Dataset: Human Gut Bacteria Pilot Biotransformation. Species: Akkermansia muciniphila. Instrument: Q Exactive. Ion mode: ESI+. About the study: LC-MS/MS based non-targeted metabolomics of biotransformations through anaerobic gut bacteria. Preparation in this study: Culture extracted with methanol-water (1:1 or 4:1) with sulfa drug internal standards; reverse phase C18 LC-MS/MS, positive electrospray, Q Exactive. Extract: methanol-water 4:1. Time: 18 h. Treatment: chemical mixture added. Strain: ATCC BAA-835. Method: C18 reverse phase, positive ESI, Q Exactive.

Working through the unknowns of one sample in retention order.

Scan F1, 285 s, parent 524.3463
70.066/75 <C4H8N+>, 72.082/16 <C4H10N+>, 86.097/15 <C5H12N+>, 116.071/30 <C5H10NO2+>, 169.134/100 <C9H17N2O+>, 185.165/19 <C10H21N2O+>, 197.129/80 <C10H17N2O2+>, 211.145/2, 213.160/19 <C11H21N2O2+>, 215.140/3, 310.213/13 <C16H28N3O3+>, 312.193/22 <C15H26N3O4+>, 381.287/3, 409.282/4 <C21H37N4O4+>
Assignment: [M+H]+ of C26H45N5O6; a weak lead is CC(C)CC(NC(=O)C(N)C(C)C)C(=O)N1CCCC1C(=O)NC(C(=O)N1CCCC1C(=O)O)C(C)C or something close to it. Class: Polypeptides. (p = 0.61).
Chance of each structure for C26H45N5O6 [M+H]+: CC(C)CC(NC(=O)C(N)C(C)C)C(=O)N1CCCC1C(=O)NC(C(=O)N1CCCC1C(=O)O)C(C)C: 0.61; CCC(C)C(NC(=O)C(N)C(C)C)C(=O)N1CCCC1C(=O)NC(C(=O)N1CCCC1C(=O)O)C(C)C (in silico): 0.03; not listed: 0.36

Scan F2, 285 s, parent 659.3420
70.066/90 <C4H8N+>, 72.082/6 <C4H10N+>, 86.097/3, 120.081/5 <C8H10N+>, 141.103/2, 143.118/3, 148.061/2, 169.098/3, 171.113/4 <C8H15N2O2+>, 217.134/30 <C13H17N2O+>, 245.113/100, 268.166/5 <C13H22N3O3+>, 387.241/2, 489.236/3
Assignment: [M+H]+ of C32H46N6O9; probably CC(NC(=O)C(N)C(C)C)C(=O)N1CCCC1C(=O)NC(Cc1ccccc1)C(=O)N1CCCC1C(=O)NC(CCC(=O)O)C(=O)O or a near isomer. Class: Carboxylic acids and derivatives. (p = 0.74).
Chance of each structure for C32H46N6O9 [M+H]+: CC(NC(=O)C(N)C(C)C)C(=O)N1CCCC1C(=O)NC(Cc1ccccc1)C(=O)N1CCCC1C(=O)NC(CCC(=O)O)C(=O)O: 0.74; not listed: 0.26

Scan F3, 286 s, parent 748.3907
70.066/80 <C4H8N+>, 72.082/54 <C4H10N+>, 84.045/5 <C4H6NO+>, 86.097/11 <C5H12N+>, 136.076/100 <C8H10NO+>, 169.134/72 <C9H17N2O+>, 181.098/40 <C9H13N2O2+>, 197.129/45 <C10H17N2O2+>, 209.093/6 <C10H13N2O3+>, 231.171/18 <C11H23N2O3+>, 275.103/10 <C14H15N2O4+>, 292.130/25 <C14H18N3O4+>, 328.224/44 <C16H30N3O4+>, 421.174/10 <C19H25N4O7+>
Assignment: [M+H]+ of C35H53N7O11; a weak lead is CC(C)CC(NC(=O)C(NC(=O)C1CCCN1C(=O)C(CCC(=O)O)NC(=O)C(CCC(N)=O)NC(=O)C(N)Cc1ccc(O)cc1)C(C)C)C(=O)O or something close to it. Class: Carboxylic acids and derivatives. (p = 0.54).
Chance of each structure for C35H53N7O11 [M+H]+: CC(C)CC(NC(=O)C(NC(=O)C1CCCN1C(=O)C(CCC(=O)O)NC(=O)C(CCC(N)=O)NC(=O)C(N)Cc1ccc(O)cc1)C(C)C)C(=O)O: 0.54; not listed: 0.46

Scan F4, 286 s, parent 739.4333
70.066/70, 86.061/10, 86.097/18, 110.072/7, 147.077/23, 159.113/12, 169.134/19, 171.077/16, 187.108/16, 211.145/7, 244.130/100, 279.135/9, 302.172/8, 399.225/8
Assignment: Low-mass fragments fit 171.077 C7H11N2O3+, 169.134 C9H17N2O+, 159.113 C7H15N2O2+, 147.077 C5H11N2O3+, 110.072 C5H8N3+, 86.097 C5H12N+, 86.061 C4H8NO+. Possible markers: 86.097 (leucine or isoleucine immonium). Formula: undetermined. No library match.

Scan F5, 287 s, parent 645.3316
56.050/29 <C3H6N+>, 70.066/85 <C4H8N+>, 72.082/9 <C4H10N+>, 86.097/100 <C5H12N+>, 104.054/79 <C4H10NS+>, 181.098/21 <C9H13N2O2+>, 199.108/17 <C9H15N2O3+>, 201.106/9 <C9H17N2OS+>, 209.093/22 <C10H13N2O3+>, 217.137/56 <C10H21N2OS+>, 245.133/10, 340.134/53, 425.223/12, 447.225/9
Assignment: Ion formula probably C28H49N6O9S+. (p = 0.59).
Chance of each structure for C28H48N6O9S [M+H]+: CCC(C)C(NC(=O)C(CCSC)NC(=O)C1CCCN1C(=O)C(N)CCC(=O)O)C(=O)NCC(=O)NC(C(=O)O)C(C)C: 0.19; not listed: 0.81

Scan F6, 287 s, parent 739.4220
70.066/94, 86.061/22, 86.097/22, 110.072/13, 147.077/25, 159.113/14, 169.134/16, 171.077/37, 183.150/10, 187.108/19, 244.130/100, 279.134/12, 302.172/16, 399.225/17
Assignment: Low-mass fragments fit 171.077 C7H11N2O3+, 169.134 C9H17N2O+, 159.113 C7H15N2O2+, 147.077 C5H11N2O3+, 110.072 C5H8N3+, 86.097 C5H12N+, 86.061 C4H8NO+. Possible markers: 86.097 (leucine or isoleucine immonium). Formula: undetermined. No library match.

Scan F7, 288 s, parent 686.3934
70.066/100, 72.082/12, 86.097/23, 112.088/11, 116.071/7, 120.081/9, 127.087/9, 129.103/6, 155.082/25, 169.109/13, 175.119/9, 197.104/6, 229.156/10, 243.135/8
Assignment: Low-mass fragments fit 169.109 C7H13N4O+, 155.082 C7H11N2O2+, 129.103 C6H13N2O+, 127.087 C6H11N2O+, 120.081 C8H10N+, 116.071 C5H10NO2+, 112.088 C5H10N3+, 86.097 C5H12N+. Possible markers: 86.097 (leucine or isoleucine immonium). Formula: undetermined. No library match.

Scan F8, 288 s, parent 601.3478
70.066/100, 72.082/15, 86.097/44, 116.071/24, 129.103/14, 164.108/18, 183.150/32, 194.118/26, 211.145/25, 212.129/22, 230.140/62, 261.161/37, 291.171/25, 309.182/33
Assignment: Low-mass fragments fit 164.108 C10H14NO+, 129.103 C6H13N2O+, 116.071 C5H10NO2+, 86.097 C5H12N+. Possible markers: 86.097 (leucine or isoleucine immonium). Formula: undetermined. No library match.

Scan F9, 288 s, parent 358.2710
86.097/100 <C5H12N+>, 199.181/57 <C11H23N2O+>, 227.176/16 <C12H23N2O2+>, 245.187/4
Assignment: Likely formula C18H35N3O4 ([M+H]+, ion C18H36N3O4+). (p = 0.99).
Chance of each structure for C18H35N3O4 [M+H]+: Leu-leu-leu, CC(C)CC(N)C(=O)NC(CC(C)C)C(=O)NC(CC(C)C)C(=O)O: 0.15; Ile-Ile-Ile, CCC(C)C(N)C(=O)NC(C(=O)NC(C(=O)O)C(C)CC)C(C)CC: 0.04; not listed: 0.81

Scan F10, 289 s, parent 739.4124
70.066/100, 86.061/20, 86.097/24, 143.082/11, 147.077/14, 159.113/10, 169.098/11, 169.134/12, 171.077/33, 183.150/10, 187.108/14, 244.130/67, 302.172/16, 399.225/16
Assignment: Ion formula probably C34H56N7O11+. What was isolated is the M+1 isotope of that ion. (p = 0.53)

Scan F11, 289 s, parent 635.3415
70.066/100 <C4H8N+>, 72.082/5 <C4H10N+>, 86.097/23 <C5H12N+>, 98.061/4 <C5H8NO+>, 120.081/4, 126.055/5 <C6H8NO2+>, 171.076/3, 183.150/5 <C10H19N2O+>, 199.109/4 <C9H15N2O3+>, 211.143/4, 217.119/29 <C9H17N2O4+>, 229.155/4 <C11H21N2O3+>, 296.160/5, 314.172/51 <C14H24N3O5+>
Assignment: Ion formula probably C30H47N6O9+. (p = 0.89)

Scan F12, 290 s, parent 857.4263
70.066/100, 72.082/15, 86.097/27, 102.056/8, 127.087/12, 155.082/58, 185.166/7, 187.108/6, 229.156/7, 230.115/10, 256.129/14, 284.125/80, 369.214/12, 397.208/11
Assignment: Low-mass fragments fit 155.082 C7H11N2O2+, 127.087 C6H11N2O+, 102.056 C4H8NO2+, 86.097 C5H12N+. Possible markers: 86.097 (leucine or isoleucine immonium). Formula: undetermined. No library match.

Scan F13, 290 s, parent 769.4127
70.066/100 <C4H8N+>, 72.082/4, 86.097/14 <C5H12N+>, 167.082/11 <C8H11N2O2+>, 183.150/55 <C10H19N2O+>, 184.109/10 <C8H14N3O2+>, 195.077/8 <C9H11N2O3+>, 201.124/7 <C9H17N2O3+>, 211.145/26 <C11H19N2O2+>, 212.104/69 <C9H14N3O3+>, 309.157/5 <C14H21N4O4+>, 330.204/27 <C15H28N3O5+>, 422.240/6, 541.301/5
Assignment: Likely formula C34H56N8O12 ([M+H]+, ion C34H57N8O12+). (p = 0.80)

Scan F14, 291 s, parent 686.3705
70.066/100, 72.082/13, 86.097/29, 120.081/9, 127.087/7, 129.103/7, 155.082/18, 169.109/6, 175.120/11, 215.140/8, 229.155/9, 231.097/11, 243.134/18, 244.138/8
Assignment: Low-mass fragments fit 169.109 C7H13N4O+, 155.082 C7H11N2O2+, 129.103 C6H13N2O+, 127.087 C6H11N2O+, 120.081 C8H10N+, 86.097 C5H12N+, 72.082 C4H10N+. Possible markers: 86.097 (leucine or isoleucine immonium). Formula: undetermined. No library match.

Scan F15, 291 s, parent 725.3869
70.066/100 <C4H8N+>, 86.097/13 <C5H12N+>, 167.082/10 <C8H11N2O2+>, 183.150/45 <C10H19N2O+>, 184.109/11 <C8H14N3O2+>, 189.124/6 <C8H17N2O3+>, 195.077/10 <C9H11N2O3+>, 201.124/8 <C9H17N2O3+>, 211.145/23 <C11H19N2O2+>, 212.104/67 <C9H14N3O3+>, 229.155/5 <C11H21N2O3+>, 286.177/52 <C13H24N3O4+>, 309.157/5 <C14H21N4O4+>, 497.273/10
Assignment: Ion formula probably C32H53N8O11+. (p = 0.79)

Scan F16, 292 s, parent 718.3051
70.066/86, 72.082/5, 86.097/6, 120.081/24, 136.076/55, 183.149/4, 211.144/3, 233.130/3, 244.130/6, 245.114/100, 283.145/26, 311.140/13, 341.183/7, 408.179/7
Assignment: Low-mass fragments fit 136.076 C8H10NO+, 120.081 C8H10N+, 86.097 C5H12N+. Possible markers: 136.076 (tyrosine immonium), 120.081 (phenylalanine immonium). Formula: undetermined. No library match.

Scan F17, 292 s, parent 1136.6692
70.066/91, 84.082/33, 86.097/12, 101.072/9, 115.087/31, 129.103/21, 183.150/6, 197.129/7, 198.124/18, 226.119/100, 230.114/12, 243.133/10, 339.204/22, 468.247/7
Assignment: Low-mass fragments fit 129.103 C6H13N2O+, 115.087 C5H11N2O+, 101.072 C4H9N2O+, 86.097 C5H12N+, 84.082 C5H10N+. Possible markers: 84.082 (lysine or pipecolate immonium). Formula: undetermined. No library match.

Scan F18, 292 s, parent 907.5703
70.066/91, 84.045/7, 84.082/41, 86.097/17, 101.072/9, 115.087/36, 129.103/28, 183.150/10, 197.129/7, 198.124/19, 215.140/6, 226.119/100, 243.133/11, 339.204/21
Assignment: Low-mass fragments fit 129.103 C6H13N2O+, 115.087 C5H11N2O+, 101.072 C4H9N2O+, 86.097 C5H12N+, 84.082 C5H10N+, 84.045 C4H6NO+. Possible markers: 86.097 (leucine or isoleucine immonium), 84.082 (lysine or pipecolate immonium). Formula: undetermined. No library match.

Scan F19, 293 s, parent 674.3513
70.066/100 <C4H8N+>, 72.082/3, 86.097/6 <C5H12N+>, 98.061/4, 115.087/6 <C5H11N2O+>, 120.081/26 <C8H10N+>, 126.056/3, 173.093/8 <C7H13N2O3+>, 183.150/13 <C10H19N2O+>, 211.145/5 <C11H19N2O2+>, 217.134/18 <C13H17N2O+>, 224.103/3, 226.119/8 <C10H16N3O3+>, 245.130/7 <C14H17N2O2+>
Assignment: [M+H]+ of C32H47N7O9; a weak lead is CC(C)C(NC(=O)C(CO)NC(=O)C(CCC(N)=O)NC(=O)C1CCCN1C(=O)C1CCCN1C(=O)C(N)Cc1ccccc1)C(=O)O or something close to it. Class: Polypeptides. (p = 0.68).
Chance of each structure for C32H47N7O9 [M+H]+: CC(C)C(NC(=O)C(CO)NC(=O)C(CCC(N)=O)NC(=O)C1CCCN1C(=O)C1CCCN1C(=O)C(N)Cc1ccccc1)C(=O)O: 0.68; not listed: 0.32

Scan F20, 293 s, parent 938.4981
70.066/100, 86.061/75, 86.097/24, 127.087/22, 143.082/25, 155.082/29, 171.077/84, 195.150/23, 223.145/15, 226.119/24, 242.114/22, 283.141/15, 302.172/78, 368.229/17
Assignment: Low-mass fragments fit 171.077 C7H11N2O3+, 155.082 C7H11N2O2+, 143.082 C6H11N2O2+, 127.087 C6H11N2O+, 86.097 C5H12N+, 86.061 C4H8NO+. Possible markers: 86.097 (leucine or isoleucine immonium). Formula: undetermined. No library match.

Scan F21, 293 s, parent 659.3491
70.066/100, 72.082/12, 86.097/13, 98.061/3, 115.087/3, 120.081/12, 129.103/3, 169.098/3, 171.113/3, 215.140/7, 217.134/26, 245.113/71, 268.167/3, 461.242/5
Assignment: Low-mass fragments fit 120.081 C8H10N+, 86.097 C5H12N+. Formula: undetermined. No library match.

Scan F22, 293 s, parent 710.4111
55.055/5 <C4H7+>, 70.066/63 <C4H8N+>, 72.082/100 <C4H10N+>, 86.097/44 <C5H12N+>, 127.087/18 <C6H11N2O+>, 155.082/17 <C7H11N2O2+>, 169.134/20 <C9H17N2O+>, 181.098/12 <C9H13N2O2+>, 197.129/10 <C10H17N2O2+>, 199.108/10 <C9H15N2O3+>, 209.093/13 <C10H13N2O3+>, 215.140/62 <C10H19N2O3+>, 272.161/17 <C12H22N3O4+>, 280.166/12 <C14H22N3O3+>
Assignment: [M+H]+ of C33H55N7O10; probably CC(C)CC(NC(=O)C(NC(=O)C1CCCN1C(=O)C(N)CCC(=O)O)C(C)C)C(=O)NCC(=O)N1CCCC1C(=O)NC(C(=O)O)C(C)C or a near isomer. (p = 0.74).
Chance of each structure for C33H55N7O10 [M+H]+: CC(C)CC(NC(=O)C(NC(=O)C1CCCN1C(=O)C(N)CCC(=O)O)C(C)C)C(=O)NCC(=O)N1CCCC1C(=O)NC(C(=O)O)C(C)C: 0.74; not listed: 0.26

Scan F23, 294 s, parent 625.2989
70.066/100 <C4H8N+>, 116.071/3, 120.081/91 <C8H10N+>, 157.098/26 <C7H13N2O2+>, 165.103/30 <C9H13N2O+>, 166.087/8 <C9H12NO2+>, 185.093/38 <C8H13N2O3+>, 207.114/3, 242.082/7 <C14H12NO3+>, 253.119/20 <C12H17N2O4+>, 259.109/8 <C14H15N2O3+>, 276.135/15 <C14H18N3O3+>, 332.161/3, 350.172/59 <C17H24N3O5+>
Assignment: [M+H]+ of C31H40N6O8; a weak lead is NC(=O)CCC(NC(=O)C(N)Cc1ccccc1)C(=O)N1CCCC1C(=O)NC(CO)C(=O)NC(Cc1ccccc1)C(=O)O or something close to it. Class: Carboxylic acids and derivatives. (p = 0.62).
Chance of each structure for C31H40N6O8 [M+H]+: NC(=O)CCC(NC(=O)C(N)Cc1ccccc1)C(=O)N1CCCC1C(=O)NC(CO)C(=O)NC(Cc1ccccc1)C(=O)O: 0.62; not listed: 0.38

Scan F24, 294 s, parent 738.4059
70.066/88 <C4H8N+>, 86.097/24 <C5H12N+>, 110.072/38 <C5H8N3+>, 116.071/39 <C5H10NO2+>, 152.082/53 <C7H10N3O+>, 183.150/100 <C10H19N2O+>, 211.145/74 <C11H19N2O2+>, 236.104/55 <C11H14N3O3+>, 247.156/56 <C13H19N4O+>, 254.114/41 <C11H16N3O4+>, 264.099/27 <C12H14N3O4+>, 275.151/23, 293.162/39, 326.208/21 <C16H28N3O4+>
Assignment: Likely formula C34H55N7O11 ([M+H]+, ion C34H56N7O11+). (p = 0.76).
Chance of each structure for C34H55N7O11 [M+H]+: CC(C)CC(NC(=O)C1CCCN1C(=O)C(CC(C)C)NC(=O)C(Cc1cnc[nH]1)NCC(=O)C(O)C(O)C(O)CO)C(=O)N1CCCC1C(=O)O (in silico): 0.13; not listed: 0.87

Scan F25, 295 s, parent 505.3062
70.066/74 <C4H8N+>, 86.097/12 <C5H12N+>, 136.076/16 <C8H10NO+>, 183.150/5 <C10H19N2O+>, 229.155/100 <C11H21N2O3+>, 249.161/8 <C14H21N2O2+>
Assignment: [M+H]+ of C26H40N4O6; a weak lead is CCC(C)C(NC(=O)C1CCCN1C(=O)C(NC(=O)C(N)Cc1ccc(O)cc1)C(C)CC)C(=O)O or something close to it. (p = 0.53)

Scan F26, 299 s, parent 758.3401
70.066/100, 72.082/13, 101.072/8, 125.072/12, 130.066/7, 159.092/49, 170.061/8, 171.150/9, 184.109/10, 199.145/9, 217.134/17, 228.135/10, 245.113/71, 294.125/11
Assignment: Low-mass fragments fit 171.150 C9H19N2O+, 159.092 C10H11N2+, 130.066 C9H8N+, 125.072 C6H9N2O+, 101.072 C4H9N2O+. Possible markers: 159.092 (tryptophan immonium). Formula: undetermined. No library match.

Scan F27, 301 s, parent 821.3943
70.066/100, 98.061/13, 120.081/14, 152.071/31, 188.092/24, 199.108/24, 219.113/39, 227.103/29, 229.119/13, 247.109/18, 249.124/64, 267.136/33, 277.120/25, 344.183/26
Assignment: Low-mass fragments fit 152.071 C8H10NO2+, 120.081 C8H10N+, 98.061 C5H8NO+. Formula: undetermined. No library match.

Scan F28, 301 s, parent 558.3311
70.066/100 <C4H8N+>, 72.082/12 <C4H10N+>, 98.061/10 <C5H8NO+>, 120.081/3, 126.056/11 <C6H8NO2+>, 166.087/3, 167.118/3, 171.150/9 <C9H19N2O+>, 195.113/6 <C10H15N2O2+>, 199.145/5 <C10H19N2O2+>, 263.140/76 <C14H19N2O3+>, 360.193/89 <C19H26N3O4+>
Assignment: [M+H]+ of C29H43N5O6; probably CC(C)C(N)C(=O)NC(C(=O)N1CCCC1C(=O)N1CCCC1C(=O)NC(Cc1ccccc1)C(=O)O)C(C)C or a near isomer. Class: Polypeptides. (p = 0.77).
Chance of each structure for C29H43N5O6 [M+H]+: CC(C)C(N)C(=O)NC(C(=O)N1CCCC1C(=O)N1CCCC1C(=O)NC(Cc1ccccc1)C(=O)O)C(C)C: 0.77; not listed: 0.23

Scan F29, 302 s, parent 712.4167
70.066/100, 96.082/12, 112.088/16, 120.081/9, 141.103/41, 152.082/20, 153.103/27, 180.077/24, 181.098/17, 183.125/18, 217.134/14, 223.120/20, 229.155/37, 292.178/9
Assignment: [M+H]+ of C33H55N7O10; a weak lead is CC(C)CC(NC(=O)C(NC(=O)C1CCCN1C(=O)C(N)CCC(=O)O)C(C)C)C(=O)NCC(=O)N1CCCC1C(=O)NC(C(=O)O)C(C)C or something close to it. What was isolated is the M+2 isotope of that ion. (p = 0.56)
